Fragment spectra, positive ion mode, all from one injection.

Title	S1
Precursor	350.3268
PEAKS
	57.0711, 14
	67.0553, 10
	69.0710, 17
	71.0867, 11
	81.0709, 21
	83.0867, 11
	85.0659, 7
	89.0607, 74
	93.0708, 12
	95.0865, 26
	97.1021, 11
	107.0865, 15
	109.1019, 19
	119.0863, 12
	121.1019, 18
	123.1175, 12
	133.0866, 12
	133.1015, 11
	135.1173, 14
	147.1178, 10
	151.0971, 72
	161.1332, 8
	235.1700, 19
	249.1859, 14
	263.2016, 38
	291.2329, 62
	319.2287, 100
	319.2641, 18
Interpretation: Fragments with one fitting formula: 109.1019 C8H13+, 95.0865 C7H11+, 89.0607 C4H9O2+, 81.0709 C6H9+, 69.0710 C5H9+. RT = 13.3 min

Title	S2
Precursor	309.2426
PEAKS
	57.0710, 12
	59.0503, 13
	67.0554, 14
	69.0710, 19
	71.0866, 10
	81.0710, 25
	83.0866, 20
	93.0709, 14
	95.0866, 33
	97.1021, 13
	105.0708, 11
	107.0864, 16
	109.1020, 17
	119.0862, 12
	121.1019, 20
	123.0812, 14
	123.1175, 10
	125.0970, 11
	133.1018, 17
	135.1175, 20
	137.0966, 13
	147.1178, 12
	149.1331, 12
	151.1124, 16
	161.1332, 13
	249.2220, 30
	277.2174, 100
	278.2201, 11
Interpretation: Losses from the precursor: CH4O to 277.2174, C2H4O2 to 249.2220. Main product ions: 135.1175 C10H15+, 95.0866 C7H11+, 83.0866 C6H11+, 81.0710 C6H9+. Ion formula C19H33O3+; adduct and structure open. Class: Fatty Acyls. Estimated probability 0.99. RT = 13.3 min

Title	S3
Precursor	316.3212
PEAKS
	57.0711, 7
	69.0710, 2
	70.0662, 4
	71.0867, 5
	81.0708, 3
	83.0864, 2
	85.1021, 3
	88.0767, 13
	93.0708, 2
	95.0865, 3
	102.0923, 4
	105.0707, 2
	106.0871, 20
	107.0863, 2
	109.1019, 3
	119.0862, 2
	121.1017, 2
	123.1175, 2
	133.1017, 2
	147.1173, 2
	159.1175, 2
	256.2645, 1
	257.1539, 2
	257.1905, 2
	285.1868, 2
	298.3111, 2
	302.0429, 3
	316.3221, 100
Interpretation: Losses from the precursor: H2O to 298.3111. Fragments with one fitting formula: 106.0871 C4H12NO2+, 88.0767 C4H10NO+, 71.0867 C5H11+, 70.0662 C4H8N+, 57.0711 C4H9+. RT = 13.3 min

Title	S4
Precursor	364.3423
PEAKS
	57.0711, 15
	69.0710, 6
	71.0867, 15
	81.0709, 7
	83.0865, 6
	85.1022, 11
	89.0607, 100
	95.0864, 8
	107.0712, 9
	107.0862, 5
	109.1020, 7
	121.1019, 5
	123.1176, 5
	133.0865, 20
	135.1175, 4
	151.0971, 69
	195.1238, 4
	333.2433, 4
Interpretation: Assigned ions: 109.1020 C8H13+, 107.0712 C4H11O3+, 95.0864 C7H11+, 85.1022 C6H13+, 71.0867 C5H11+, 57.0711 C4H9+. Likely formula C20H42O4 ([M+NH4]+, ion C20H46NO4+). Estimated probability 0.70. RT = 13.3 min.
Ranked candidates for C20H42O4 [M+NH4]+: 2-[2-(2-tetradecoxyethoxy)ethoxy]ethanol, CCCCCCCCCCCCCCOCCOCCOCCO, p=0.44; 2-[2-(2-tetradecan-2-yloxyethoxy)ethoxy]ethanol, CCCCCCCCCCCCC(C)OCCOCCOCCO, p=0.06; none of these, p=0.50

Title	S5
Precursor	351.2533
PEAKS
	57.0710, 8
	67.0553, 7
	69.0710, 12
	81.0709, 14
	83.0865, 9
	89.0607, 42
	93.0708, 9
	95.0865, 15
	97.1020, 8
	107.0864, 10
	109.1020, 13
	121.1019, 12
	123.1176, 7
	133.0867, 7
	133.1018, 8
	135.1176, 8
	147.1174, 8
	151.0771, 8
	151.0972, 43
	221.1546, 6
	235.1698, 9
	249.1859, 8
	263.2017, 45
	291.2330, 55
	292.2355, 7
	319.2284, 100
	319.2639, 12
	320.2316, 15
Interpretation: Losses from the precursor: CH4O to 319.2284, C2H4O2 to 291.2330. Main product ions: 95.0865 C7H11+, 81.0709 C6H9+. Likely formula C21H34O4 ([M+H]+, ion C21H35O4+). RT = 13.3 min

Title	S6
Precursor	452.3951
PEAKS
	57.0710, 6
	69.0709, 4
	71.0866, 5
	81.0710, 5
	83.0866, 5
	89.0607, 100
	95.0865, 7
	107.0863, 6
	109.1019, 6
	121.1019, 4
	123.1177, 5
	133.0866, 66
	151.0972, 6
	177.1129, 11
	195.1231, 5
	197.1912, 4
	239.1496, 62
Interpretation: Likely CCCCCCCCCCCCCCOCCOCCOCCOCCOCCO or a close isomer (C24H50O6, [M+NH4]+). Class: Organooxygen compounds. Estimated probability 0.72. RT = 13.4 min.
Ranked candidates for C24H50O6 [M+NH4]+: CCCCCCCCCCCCCCOCCOCCOCCOCCOCCO, p=0.72; none of these, p=0.28

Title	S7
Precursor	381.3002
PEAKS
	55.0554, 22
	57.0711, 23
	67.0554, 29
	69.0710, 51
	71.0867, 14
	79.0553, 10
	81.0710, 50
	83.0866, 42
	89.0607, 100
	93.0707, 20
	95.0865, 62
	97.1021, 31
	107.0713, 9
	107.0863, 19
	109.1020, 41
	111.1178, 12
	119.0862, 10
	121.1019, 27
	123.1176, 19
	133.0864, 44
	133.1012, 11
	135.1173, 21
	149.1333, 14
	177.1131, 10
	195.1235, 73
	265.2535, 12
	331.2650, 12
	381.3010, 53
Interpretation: Tentative composition C21H42NaO4+. This spectrum alone may not be enough to confirm it. Estimated probability 0.54. RT = 13.4 min

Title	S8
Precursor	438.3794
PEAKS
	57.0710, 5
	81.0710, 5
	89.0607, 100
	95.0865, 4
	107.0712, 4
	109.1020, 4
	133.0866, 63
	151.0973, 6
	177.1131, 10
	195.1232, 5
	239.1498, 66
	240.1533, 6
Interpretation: Assigned ions: 151.0973 C6H15O4+, 81.0710 C6H9+, 57.0710 C4H9+. Likely formula C23H48O6 ([M+NH4]+, ion C23H52NO6+). Class: Organooxygen compounds. Estimated probability 0.87. RT = 13.4 min.
Ranked candidates for C23H48O6 [M+NH4]+: 2-[2-[2-[2-(2-tridecoxyethoxy)ethoxy]ethoxy]ethoxy]ethanol, CCCCCCCCCCCCCOCCOCCOCCOCCOCCO, p=0.20; CCCCCCCCCCCC(C)OCCOCCOCCOCCOCCO (in silico), p=0.11; none of these, p=0.69

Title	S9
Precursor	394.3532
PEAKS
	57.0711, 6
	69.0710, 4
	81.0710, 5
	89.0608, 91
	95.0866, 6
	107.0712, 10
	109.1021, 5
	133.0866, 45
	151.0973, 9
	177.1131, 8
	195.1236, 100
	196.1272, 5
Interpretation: Fragments: 151.0973 C6H15O4+, 109.1021 C8H13+, 107.0712 C4H11O3+, 95.0866 C7H11+, 81.0710 C6H9+, 57.0711 C4H9+. Likely formula C21H44O5 ([M+NH4]+, ion C21H48NO5+). Class: Organooxygen compounds. Estimated probability 0.96. RT = 13.4 min.
Ranked candidates for C21H44O5 [M+NH4]+: 2-[2-[2-(2-tridecoxyethoxy)ethoxy]ethoxy]ethanol, CCCCCCCCCCCCCOCCOCCOCCOCCO, p=0.13; 2-[2-[2-(2-tridecan-7-yloxyethoxy)ethoxy]ethoxy]ethanol, CCCCCCC(CCCCCC)OCCOCCOCCOCCO, p=0.06; CCCCCCCCCCCC(C)OCCOCCOCCOCCO (in silico), p=0.04; none of these, p=0.77

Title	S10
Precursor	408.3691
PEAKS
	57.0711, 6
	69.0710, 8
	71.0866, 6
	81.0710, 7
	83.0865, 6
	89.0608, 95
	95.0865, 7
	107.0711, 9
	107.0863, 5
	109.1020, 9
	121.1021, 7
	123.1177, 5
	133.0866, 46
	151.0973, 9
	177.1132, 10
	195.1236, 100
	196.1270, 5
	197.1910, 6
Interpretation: Assigned ions: 151.0973 C6H15O4+, 109.1020 C8H13+, 107.0711 C4H11O3+. Ion formula C22H50NO5+; adduct and structure open. Class: Organooxygen compounds. Estimated probability 0.99. RT = 13.4 min

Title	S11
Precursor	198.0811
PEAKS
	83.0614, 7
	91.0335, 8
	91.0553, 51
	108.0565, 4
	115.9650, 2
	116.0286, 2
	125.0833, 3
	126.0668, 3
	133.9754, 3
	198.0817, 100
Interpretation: Main product ions: 125.0833 C5H9N4+, 116.0286 C3H6N3S+, 108.0565 C5H6N3+, 91.0335 C2H7N2S+, 83.0614 C4H7N2+. Likely formula C7H11N5S ([M+H]+, ion C7H12N5S+). Class: Triazines. Estimated probability 0.88. RT = 13.4 min.
Ranked candidates for C7H11N5S [M+H]+: 2-N-cyclopropyl-6-methylsulfanyl-1,3,5-triazine-2,4-diamine, CSc1nc(N)nc(NC2CC2)n1, p=0.10; 6-methylsulfanyl-2-N-prop-2-enyl-1,3,5-triazine-2,4-diamine, C=CCNc1nc(N)nc(SC)n1, p=0.10; none of these, p=0.80

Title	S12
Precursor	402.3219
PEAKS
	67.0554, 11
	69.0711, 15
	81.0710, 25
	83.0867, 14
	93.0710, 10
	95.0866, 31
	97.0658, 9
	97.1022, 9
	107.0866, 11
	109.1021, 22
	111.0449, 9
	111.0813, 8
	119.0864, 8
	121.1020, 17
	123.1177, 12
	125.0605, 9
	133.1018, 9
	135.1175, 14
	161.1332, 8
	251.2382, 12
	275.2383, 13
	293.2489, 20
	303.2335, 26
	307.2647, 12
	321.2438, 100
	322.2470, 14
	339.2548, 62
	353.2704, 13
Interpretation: Tentative composition C22H44NO5+. A better scan would help confirm this. RT = 13.4 min

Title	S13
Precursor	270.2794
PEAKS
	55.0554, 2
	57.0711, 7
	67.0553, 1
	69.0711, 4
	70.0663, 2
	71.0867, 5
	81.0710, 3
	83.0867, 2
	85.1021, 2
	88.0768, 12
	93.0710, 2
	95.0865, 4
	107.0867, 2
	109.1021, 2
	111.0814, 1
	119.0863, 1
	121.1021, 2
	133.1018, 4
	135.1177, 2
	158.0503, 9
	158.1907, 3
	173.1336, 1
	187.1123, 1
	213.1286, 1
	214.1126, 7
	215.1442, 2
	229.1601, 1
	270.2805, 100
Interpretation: Tentative composition C17H36NO+. A better scan would help confirm this. Estimated probability 0.83. RT = 13.4 min

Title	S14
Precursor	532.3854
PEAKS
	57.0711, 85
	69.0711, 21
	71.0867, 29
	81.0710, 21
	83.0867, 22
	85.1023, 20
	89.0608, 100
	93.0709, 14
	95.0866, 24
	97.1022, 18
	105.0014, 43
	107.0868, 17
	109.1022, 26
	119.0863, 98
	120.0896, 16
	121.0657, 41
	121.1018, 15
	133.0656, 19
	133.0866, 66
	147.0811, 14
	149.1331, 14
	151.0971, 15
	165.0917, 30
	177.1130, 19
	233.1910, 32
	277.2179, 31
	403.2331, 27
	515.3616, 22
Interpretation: Losses from the precursor: NH3 to 515.3616. Tentative composition C28H54NO8+. A better scan would help confirm this. Estimated probability 0.61. RT = 13.4 min.
Ranked candidates for C28H50O8 [M+NH4]+: CC(C)(C)CC(C)(C)c1ccc(OCCOCCOCCOCCOCCOCCOCCO)cc1, p=0.07; CCCCCCCCc1ccc(OCCOCCOCCOCCOCCOCCOCCO)cc1, p=0.05; none of these, p=0.88

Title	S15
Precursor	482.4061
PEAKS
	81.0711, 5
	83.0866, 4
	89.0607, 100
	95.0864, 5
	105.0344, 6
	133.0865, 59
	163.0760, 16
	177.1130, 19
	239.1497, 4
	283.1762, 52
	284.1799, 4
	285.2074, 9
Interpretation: Likely formula C25H52O7 ([M+NH4]+, ion C25H56NO7+). Class: Organooxygen compounds. A better scan would help confirm this. Estimated probability 0.85. RT = 13.4 min.
Ranked candidates for C25H52O7 [M+NH4]+: CCCCCCCCCCCCCOCCOCCOCCOCCOCCOCCO, p=0.22; CCCCCCCCCCCC(C)OCCOCCOCCOCCOCCOCCO (in silico), p=0.05; none of these, p=0.73

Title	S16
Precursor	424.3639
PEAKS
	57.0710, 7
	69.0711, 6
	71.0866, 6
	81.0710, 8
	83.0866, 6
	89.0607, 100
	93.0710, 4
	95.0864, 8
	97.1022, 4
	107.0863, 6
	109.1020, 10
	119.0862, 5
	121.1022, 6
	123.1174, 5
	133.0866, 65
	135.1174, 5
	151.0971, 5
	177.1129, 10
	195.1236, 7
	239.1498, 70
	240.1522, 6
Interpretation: Likely Laureth-5, CCCCCCCCCCCCOCCOCCOCCOCCOCCO or a close isomer (C22H46O6, [M+NH4]+). Class: Organooxygen compounds. Estimated probability 0.75. RT = 13.4 min.
Ranked candidates for C22H46O6 [M+NH4]+: Laureth-5, CCCCCCCCCCCCOCCOCCOCCOCCOCCO, p=0.19; CCCCCCCCCCC(C)OCCOCCOCCOCCOCCO, p=0.08; CCCCCCCCCC(CC)OCCOCCOCCOCCOCCO, p=0.05; none of these, p=0.68

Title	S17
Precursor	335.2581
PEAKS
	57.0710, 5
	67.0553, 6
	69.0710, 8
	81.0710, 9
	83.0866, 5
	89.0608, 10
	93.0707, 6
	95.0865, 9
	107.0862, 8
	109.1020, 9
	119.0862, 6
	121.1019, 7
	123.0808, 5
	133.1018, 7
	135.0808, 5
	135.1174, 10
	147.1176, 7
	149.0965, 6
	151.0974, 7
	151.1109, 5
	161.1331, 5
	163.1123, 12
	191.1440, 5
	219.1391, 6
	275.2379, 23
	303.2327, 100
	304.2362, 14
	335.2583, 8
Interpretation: Losses from the precursor: CH4O to 303.2327, C2H4O2 to 275.2379. Fragments with one fitting formula: 109.1020 C8H13+, 95.0865 C7H11+, 89.0608 C4H9O2+, 81.0710 C6H9+, 69.0710 C5H9+. RT = 13.4 min

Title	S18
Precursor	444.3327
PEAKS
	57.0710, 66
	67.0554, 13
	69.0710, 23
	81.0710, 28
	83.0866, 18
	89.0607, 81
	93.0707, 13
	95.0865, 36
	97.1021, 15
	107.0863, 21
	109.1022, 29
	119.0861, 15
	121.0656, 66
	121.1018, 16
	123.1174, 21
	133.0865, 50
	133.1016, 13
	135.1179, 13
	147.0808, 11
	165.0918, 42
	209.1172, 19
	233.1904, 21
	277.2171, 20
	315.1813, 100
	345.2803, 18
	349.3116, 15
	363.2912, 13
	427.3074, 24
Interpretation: Losses from the precursor: NH3 to 427.3074. Fragment formulas: 121.0656 C8H9O+, 57.0710 C4H9+. Ion formula C24H46NO6+; adduct and structure open. Estimated probability 1.00. RT = 13.4 min

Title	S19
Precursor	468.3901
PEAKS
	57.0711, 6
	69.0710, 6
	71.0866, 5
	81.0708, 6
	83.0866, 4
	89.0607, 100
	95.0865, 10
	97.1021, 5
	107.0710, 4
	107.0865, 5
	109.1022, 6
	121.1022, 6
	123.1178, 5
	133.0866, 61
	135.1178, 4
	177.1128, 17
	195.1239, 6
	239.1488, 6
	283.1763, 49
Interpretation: Peaks explained: 195.1239 C8H19O5+, 109.1022 C8H13+, 95.0865 C7H11+, 81.0708 C6H9+, 69.0710 C5H9+, 57.0711 C4H9+. Likely formula C24H50O7 ([M+NH4]+, ion C24H54NO7+). Class: Organooxygen compounds. Estimated probability 0.80. RT = 13.4 min.
Ranked candidates for C24H50O7 [M+NH4]+: Hexaethylene glycol monododecyl ether, CCCCCCCCCCCCOCCOCCOCCOCCOCCOCCO, p=0.38; CCCCCCCCCCC(C)OCCOCCOCCOCCOCCOCCO (in silico), p=0.05; none of these, p=0.57

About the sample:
Listed for the study as a whole: Synechococcus, environmental samples
Instrument: Q Exactive
Sample: material: marine DOM; method: Pos mode, MS2
Project: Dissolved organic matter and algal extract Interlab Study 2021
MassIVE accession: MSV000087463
